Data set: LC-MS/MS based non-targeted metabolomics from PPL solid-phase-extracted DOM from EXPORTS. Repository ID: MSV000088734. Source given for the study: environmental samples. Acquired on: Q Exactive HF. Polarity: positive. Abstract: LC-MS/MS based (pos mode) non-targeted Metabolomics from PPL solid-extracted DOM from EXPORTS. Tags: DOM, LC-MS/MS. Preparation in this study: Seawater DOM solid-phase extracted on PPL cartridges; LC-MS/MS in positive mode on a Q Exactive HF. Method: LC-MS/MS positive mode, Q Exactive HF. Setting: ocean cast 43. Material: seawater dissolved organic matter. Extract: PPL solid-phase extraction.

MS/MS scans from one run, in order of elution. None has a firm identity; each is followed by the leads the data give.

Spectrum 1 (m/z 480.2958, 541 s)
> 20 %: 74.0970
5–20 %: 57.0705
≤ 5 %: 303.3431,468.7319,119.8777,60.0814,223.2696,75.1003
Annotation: Formula candidates: C26H42NO7+ 0.67. Fragments with one fitting formula: 74.0970 C4H12N+, 57.0705 C4H9+.

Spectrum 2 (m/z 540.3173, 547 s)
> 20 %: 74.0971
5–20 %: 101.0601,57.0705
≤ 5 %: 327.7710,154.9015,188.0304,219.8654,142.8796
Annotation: Formula candidates: C28H46NO9+ 0.65. Fragments with one fitting formula: 101.0601 C5H9O2+, 74.0971 C4H12N+, 57.0705 C4H9+.

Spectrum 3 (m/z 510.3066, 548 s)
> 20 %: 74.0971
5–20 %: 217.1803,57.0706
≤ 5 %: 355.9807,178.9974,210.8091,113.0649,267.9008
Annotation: Formula candidates: C27H44NO8+ 0.74. Fragments with one fitting formula: 74.0971 C4H12N+, 57.0706 C4H9+.

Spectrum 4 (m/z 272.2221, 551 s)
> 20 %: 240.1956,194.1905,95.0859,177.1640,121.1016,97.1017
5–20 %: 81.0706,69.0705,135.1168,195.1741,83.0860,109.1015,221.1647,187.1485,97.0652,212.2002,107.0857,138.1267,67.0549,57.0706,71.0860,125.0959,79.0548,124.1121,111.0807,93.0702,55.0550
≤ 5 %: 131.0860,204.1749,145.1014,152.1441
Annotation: Fragments: 194.1905 C13H24N+, 177.1640 C13H21+, 121.1016 C9H13+, 97.1017 C7H13+, 95.0859 C7H11+, 81.0706 C6H9+. Ion C15H30NO3+, likely [M+H]+ of C15H29NO3; structure open. (p = 0.97)

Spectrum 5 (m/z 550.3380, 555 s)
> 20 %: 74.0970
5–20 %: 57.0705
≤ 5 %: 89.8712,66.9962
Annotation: Tentative composition C30H48NO8+. (p = 0.51)

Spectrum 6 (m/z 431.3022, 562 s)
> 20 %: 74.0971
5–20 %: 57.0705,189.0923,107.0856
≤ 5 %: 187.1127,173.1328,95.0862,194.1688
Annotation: Formula candidates: C24H39N4O3+ 0.69. The first would be C24H38N4O3 as [M+H]+. Assuming C24H39N4O3+: fragment formulas: 74.0971 C4H12N+, 57.0705 C4H9+.

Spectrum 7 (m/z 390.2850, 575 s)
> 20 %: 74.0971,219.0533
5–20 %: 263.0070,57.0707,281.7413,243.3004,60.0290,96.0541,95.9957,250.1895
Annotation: Tentative composition C20H40NO6+. (p = 0.65)

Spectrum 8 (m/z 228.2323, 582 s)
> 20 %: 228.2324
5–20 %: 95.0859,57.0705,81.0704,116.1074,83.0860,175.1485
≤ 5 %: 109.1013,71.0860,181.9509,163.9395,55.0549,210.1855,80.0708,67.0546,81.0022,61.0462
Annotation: Ion C14H30NO+, likely [M+H]+ of C14H29NO; structure open. (p = 0.74)

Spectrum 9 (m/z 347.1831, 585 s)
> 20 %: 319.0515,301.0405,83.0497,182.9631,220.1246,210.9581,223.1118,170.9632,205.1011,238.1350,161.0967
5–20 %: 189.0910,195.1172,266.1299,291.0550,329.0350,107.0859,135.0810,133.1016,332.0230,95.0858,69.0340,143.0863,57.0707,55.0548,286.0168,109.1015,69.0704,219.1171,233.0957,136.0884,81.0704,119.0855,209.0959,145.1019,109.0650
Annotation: Tentative composition C18H28NaO5+. This ion alone may not settle the call. Some main peaks are unassigned, so the spectrum may be mixed.

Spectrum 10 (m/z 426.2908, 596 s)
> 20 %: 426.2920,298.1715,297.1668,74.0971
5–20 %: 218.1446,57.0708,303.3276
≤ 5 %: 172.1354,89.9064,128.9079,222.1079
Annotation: Tentative composition C22H42NaO6+. The selected precursor is its M+1 isotope peak.

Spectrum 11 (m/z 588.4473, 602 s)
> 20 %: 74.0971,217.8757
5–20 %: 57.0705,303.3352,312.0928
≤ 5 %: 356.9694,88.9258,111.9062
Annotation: Formula candidates: C32H62NO8+ 0.39. Fragments with one fitting formula: 74.0971 C4H12N+, 57.0705 C4H9+.

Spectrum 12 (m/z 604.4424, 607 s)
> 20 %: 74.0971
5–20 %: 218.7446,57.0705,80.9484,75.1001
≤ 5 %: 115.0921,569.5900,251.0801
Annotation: Formula candidates: C32H62NO9+ 0.34. Fragments with one fitting formula: 74.0971 C4H12N+, 57.0705 C4H9+.

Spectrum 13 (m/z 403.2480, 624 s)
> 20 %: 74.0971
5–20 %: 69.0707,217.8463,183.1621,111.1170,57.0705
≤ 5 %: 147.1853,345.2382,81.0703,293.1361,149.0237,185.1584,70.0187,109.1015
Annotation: Fragments with one fitting formula: 111.1170 C8H15+, 74.0971 C4H12N+, 57.0705 C4H9+.

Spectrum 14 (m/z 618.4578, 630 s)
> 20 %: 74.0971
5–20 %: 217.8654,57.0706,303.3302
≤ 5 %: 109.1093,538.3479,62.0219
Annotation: Formula candidates: C33H64NO9+ 0.18. Fragments with one fitting formula: 74.0971 C4H12N+.

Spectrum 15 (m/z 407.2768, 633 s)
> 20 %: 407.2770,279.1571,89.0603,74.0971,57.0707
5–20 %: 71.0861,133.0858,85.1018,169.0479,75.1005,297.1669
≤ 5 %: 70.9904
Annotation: Fragments with one fitting formula: 89.0603 C4H9O2+, 85.1018 C6H13+, 74.0971 C4H12N+, 71.0861 C5H11+. Commonly read as 89.0603 (polyethylene glycol unit), though other structures fit.
